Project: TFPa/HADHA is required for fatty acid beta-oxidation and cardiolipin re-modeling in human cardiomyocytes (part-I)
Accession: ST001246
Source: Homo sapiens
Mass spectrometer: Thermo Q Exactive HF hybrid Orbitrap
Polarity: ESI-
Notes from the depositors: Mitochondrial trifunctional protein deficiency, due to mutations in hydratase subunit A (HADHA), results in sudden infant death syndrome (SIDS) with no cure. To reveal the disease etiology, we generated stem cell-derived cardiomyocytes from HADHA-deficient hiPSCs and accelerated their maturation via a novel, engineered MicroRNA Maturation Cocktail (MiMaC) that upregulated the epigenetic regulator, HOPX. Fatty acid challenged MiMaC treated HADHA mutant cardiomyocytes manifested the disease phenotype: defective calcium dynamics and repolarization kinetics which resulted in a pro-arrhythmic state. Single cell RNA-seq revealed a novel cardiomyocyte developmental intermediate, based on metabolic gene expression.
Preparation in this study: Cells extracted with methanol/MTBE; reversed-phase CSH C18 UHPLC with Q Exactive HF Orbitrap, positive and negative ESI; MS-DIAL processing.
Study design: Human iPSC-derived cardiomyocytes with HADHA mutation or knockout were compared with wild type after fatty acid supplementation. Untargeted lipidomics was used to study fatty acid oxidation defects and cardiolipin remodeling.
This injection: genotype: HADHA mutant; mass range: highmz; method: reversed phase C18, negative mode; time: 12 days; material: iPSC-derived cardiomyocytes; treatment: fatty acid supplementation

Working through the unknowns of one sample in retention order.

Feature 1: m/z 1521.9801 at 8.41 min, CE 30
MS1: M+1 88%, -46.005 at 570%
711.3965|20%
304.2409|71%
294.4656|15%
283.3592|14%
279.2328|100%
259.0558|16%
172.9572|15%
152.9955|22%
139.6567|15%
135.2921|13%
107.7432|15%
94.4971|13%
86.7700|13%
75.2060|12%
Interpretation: Tentative composition C85H144NaO17P2-. This ion alone may not settle the call.
Peak formulas, by exact mass: 172.9572 CHO10-; 279.2328 C18H31O2-; 304.2409 C20H32O2-•

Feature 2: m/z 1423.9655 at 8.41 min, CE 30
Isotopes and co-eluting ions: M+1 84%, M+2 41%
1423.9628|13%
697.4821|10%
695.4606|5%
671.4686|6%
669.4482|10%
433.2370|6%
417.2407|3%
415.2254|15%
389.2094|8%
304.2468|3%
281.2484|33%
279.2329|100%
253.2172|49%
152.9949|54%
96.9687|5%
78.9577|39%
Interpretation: Likely formula C79H142O17P2 ([M-H]-, ion C79H141O17P2-). Class: Glycerophospholipids.
Peak formulas, by exact mass: 96.9687 H2O4P-; 152.9949 C3H6O5P-; 253.2172 C16H29O2-; 279.2329 C18H31O2-; 281.2484 C18H33O2-; 389.2094 C19H34O6P-; 415.2254 C21H36O6P-; 1423.9628 C79H141O17P2- precursor

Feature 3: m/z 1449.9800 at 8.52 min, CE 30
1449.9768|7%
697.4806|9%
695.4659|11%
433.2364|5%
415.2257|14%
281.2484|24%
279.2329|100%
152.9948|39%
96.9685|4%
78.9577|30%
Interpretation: Tentative composition C81H143O17P2-. A better scan would help confirm this.
Peak formulas, by exact mass: 152.9948 C3H6O5P-; 279.2329 C18H31O2-; 281.2484 C18H33O2-; 415.2257 C21H36O6P-; 1449.9768 C81H143O17P2- precursor
